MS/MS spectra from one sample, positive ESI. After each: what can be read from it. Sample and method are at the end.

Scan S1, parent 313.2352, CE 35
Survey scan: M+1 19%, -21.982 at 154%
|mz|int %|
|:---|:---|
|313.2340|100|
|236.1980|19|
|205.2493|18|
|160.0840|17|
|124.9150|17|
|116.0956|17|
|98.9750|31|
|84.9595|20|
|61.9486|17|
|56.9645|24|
Composition C16H34NaO4+; not identified further. This ion alone may not settle the call. Much of the strong signal is not assigned to this ion. RT = 11.9 min

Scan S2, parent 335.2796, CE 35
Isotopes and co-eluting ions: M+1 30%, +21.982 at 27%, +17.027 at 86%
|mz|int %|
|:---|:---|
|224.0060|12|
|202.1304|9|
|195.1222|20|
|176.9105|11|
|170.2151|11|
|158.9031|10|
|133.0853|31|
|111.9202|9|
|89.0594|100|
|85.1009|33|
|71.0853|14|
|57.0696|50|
Peaks explained: 85.1009 C6H13+, 57.0696 C4H9+. [M+H]+ of C18H38O5; a weak lead is 2-[2-[2-(2-decoxyethoxy)ethoxy]ethoxy]ethanol, CCCCCCCCCCOCCOCCOCCOCCO or something close to it. Likely class: Organooxygen compounds. RT = 11.9 min.
Ranked candidates for C18H38O5 [M+H]+: 2-[2-[2-(2-decoxyethoxy)ethoxy]ethoxy]ethanol, CCCCCCCCCCOCCOCCOCCOCCO, p=0.53; not listed, p=0.47

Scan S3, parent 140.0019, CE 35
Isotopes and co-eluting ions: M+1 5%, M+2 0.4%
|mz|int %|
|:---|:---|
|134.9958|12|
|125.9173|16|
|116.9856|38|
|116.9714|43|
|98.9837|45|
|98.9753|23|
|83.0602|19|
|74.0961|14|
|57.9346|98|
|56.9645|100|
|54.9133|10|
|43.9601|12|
Likely inorganic or metal-containing ion. RT = 11.9 min

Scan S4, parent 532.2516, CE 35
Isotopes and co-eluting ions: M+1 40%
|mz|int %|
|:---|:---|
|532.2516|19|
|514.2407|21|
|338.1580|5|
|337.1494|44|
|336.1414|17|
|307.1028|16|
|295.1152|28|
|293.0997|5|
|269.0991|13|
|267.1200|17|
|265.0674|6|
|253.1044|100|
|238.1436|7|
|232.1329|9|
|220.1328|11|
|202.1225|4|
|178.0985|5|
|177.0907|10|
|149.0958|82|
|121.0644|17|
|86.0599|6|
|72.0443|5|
By mass alone: 149.0958 C10H13O+, 121.0644 C8H9O+, 86.0599 C4H8NO+. No confident formula. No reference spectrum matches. RT = 11.9 min

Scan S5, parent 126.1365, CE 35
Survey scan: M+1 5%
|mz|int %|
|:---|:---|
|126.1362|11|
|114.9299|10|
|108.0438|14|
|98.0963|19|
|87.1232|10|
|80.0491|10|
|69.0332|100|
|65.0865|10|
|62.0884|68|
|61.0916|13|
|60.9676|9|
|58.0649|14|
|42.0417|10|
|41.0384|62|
No confident formula. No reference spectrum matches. RT = 11.9 min

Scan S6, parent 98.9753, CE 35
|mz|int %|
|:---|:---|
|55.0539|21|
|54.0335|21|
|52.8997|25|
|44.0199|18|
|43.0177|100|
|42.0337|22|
No confident formula. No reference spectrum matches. RT = 11.9 min

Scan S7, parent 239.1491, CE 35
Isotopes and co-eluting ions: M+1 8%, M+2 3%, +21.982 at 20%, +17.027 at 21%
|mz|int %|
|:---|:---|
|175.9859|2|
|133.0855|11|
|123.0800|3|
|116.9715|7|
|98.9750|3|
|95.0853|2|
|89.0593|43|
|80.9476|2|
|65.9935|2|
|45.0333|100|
Fragment formulas: 89.0593 C4H9O2+, 45.0333 C2H5O+. Likely pentaethylene glycol, OCCOCCOCCOCCOCCO or a close isomer (C10H22O6, [M+H]+). RT = 11.8 min.
Ranked candidates for C10H22O6 [M+H]+: pentaethylene glycol, OCCOCCOCCOCCOCCO, p=0.49; not listed, p=0.51

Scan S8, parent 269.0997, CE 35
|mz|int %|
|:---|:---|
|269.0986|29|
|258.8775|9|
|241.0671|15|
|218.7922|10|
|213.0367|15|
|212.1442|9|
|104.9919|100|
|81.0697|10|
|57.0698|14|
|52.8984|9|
Composition C17H17OS+; not identified further. This scan alone may not settle the call. Much of the strong signal is not assigned to this ion. The spectrum may be mixed. RT = 11.9 min

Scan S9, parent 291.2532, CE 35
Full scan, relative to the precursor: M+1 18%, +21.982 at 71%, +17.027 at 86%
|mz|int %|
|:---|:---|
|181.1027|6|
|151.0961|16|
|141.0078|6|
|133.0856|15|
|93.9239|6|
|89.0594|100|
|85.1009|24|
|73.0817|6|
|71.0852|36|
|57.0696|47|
Peaks explained: 71.0852 C5H11+, 57.0696 C4H9+. Likely 2-[2-(2-decoxyethoxy)ethoxy]ethanol, CCCCCCCCCCOCCOCCOCCO or a close isomer (C16H34O4, [M+H]+). Likely class: Organooxygen compounds. RT = 11.8 min.
Ranked candidates for C16H34O4 [M+H]+: 2-[2-(2-decoxyethoxy)ethoxy]ethanol, CCCCCCCCCCOCCOCCOCCO, p=0.72; not listed, p=0.28

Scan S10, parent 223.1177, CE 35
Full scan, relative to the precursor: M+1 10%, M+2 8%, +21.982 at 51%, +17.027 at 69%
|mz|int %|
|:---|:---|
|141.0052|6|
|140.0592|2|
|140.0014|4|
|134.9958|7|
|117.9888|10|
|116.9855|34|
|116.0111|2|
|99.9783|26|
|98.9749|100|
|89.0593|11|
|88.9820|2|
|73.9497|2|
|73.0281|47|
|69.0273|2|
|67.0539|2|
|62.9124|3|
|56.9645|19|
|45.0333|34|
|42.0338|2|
Ion formula probably C9H19O6+. Much of the strong signal is not assigned to this ion. RT = 11.9 min

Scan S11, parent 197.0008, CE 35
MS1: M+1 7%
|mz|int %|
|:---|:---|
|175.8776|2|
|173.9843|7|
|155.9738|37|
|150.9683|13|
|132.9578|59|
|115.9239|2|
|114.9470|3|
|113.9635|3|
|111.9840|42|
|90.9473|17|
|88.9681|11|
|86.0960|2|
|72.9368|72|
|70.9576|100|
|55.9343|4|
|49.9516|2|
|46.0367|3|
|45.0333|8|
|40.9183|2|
Likely inorganic or metal-containing ion. RT = 11.9 min

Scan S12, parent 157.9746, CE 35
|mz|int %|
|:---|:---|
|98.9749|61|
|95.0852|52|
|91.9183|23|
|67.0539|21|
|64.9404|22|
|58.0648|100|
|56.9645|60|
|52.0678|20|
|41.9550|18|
Likely inorganic or metal-containing ion. This scan alone may not settle the call. The spectrum may be mixed. RT = 11.9 min

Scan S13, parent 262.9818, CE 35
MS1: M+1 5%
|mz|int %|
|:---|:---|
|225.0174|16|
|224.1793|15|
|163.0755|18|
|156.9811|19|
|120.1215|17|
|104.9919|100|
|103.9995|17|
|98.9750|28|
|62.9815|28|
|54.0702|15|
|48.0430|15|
Likely inorganic or metal-containing ion. This scan alone may not settle the call. RT = 11.9 min

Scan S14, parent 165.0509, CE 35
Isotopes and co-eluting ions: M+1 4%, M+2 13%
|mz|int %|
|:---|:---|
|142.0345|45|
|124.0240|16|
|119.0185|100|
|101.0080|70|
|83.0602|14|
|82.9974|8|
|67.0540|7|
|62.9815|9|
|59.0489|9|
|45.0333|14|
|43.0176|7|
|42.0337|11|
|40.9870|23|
Probably not a sample metabolite as such: magnesium adduct ion, MgC6H9N2O2+. RT = 11.8 min

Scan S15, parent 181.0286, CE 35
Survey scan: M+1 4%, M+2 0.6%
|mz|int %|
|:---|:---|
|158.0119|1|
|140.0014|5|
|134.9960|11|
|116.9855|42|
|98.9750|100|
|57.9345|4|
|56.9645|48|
Likely inorganic or metal-containing ion. RT = 11.9 min

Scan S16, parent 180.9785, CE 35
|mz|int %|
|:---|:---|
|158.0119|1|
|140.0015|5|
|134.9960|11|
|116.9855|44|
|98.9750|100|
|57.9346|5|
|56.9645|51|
Likely inorganic or metal-containing ion. The spectrum may be mixed. RT = 11.9 min

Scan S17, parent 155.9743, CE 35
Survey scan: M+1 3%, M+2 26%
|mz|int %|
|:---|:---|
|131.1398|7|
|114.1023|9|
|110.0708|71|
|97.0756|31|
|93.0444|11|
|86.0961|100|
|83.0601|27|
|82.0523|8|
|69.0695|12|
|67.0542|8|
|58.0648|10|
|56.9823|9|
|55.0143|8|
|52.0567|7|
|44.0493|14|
No confident formula. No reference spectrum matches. RT = 11.8 min

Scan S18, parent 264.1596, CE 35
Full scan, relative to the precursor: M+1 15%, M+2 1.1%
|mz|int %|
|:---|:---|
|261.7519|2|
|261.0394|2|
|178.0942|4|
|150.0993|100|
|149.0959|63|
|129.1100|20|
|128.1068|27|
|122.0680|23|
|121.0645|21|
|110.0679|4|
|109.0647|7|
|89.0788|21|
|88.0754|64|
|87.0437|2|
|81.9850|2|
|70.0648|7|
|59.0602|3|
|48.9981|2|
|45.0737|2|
Assigned ions: 149.0959 C10H13O+, 128.1068 C7H14NO+, 121.0645 C8H9O+, 109.0647 C7H9O+, 88.0754 C4H10NO+, 70.0648 C4H8N+. Likely formula C15H21NO3 ([M+H]+, ion C15H22NO3+). RT = 11.9 min.
Ranked candidates for C15H21NO3 [M+H]+: 1-(4-methoxyphenyl)-2-methyl-2-morpholin-4-ylpropan-1-one, COc1ccc(C(=O)C(C)(C)N2CCOCC2)cc1, p=0.27; 1-(3-methoxyphenyl)-2-methyl-2-morpholin-4-ylpropan-1-one, COc1cccc(C(=O)C(C)(C)N2CCOCC2)c1, p=0.05; 2-(4-methoxyphenyl)-2-methyl-1-morpholin-4-ylpropan-1-one, COc1ccc(C(C)(C)C(=O)N2CCOCC2)cc1, p=0.04; not listed, p=0.64

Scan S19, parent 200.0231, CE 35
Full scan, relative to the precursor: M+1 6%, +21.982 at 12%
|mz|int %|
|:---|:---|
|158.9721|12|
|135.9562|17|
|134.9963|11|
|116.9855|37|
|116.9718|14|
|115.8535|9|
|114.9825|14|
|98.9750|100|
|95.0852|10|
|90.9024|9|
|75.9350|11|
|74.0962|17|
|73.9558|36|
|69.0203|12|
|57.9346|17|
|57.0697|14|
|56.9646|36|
Likely inorganic or metal-containing ion. RT = 11.8 min

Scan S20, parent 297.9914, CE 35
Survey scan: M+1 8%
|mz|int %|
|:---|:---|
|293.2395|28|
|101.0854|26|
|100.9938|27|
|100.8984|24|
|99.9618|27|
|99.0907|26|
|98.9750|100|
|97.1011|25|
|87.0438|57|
Likely inorganic or metal-containing ion. This scan alone may not settle the call. RT = 11.8 min

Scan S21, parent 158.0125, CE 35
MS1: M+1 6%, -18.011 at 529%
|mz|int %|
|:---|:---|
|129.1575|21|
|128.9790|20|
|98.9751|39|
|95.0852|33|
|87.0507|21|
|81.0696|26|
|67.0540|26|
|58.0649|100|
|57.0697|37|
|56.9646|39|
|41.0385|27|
Likely inorganic or metal-containing ion. This scan alone may not settle the call. RT = 11.9 min

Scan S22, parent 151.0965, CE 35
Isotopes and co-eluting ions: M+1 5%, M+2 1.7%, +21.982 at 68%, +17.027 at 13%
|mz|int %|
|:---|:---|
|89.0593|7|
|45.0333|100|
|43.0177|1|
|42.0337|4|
Assigned ions: 89.0593 C4H9O2+, 45.0333 C2H5O+. Likely Triethylene glycol, OCCOCCOCCO (C6H14O4, [M+H]+). RT = 11.9 min.
Ranked candidates for C6H14O4 [M+H]+: Triethylene glycol, OCCOCCOCCO, p=0.77; not listed, p=0.23

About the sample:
Organism or sample type: Homo sapiens
MS platform: Thermo Orbitrap Fusion Lumos Tribrid
Clinical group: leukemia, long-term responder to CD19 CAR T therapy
Treatment: CD19 CAR T cell therapy
Time: day 28 after CAR T infusion
Material: bone marrow serum
Method: HILIC positive
Sample metadata: sample source: Bone marrow serum
Project: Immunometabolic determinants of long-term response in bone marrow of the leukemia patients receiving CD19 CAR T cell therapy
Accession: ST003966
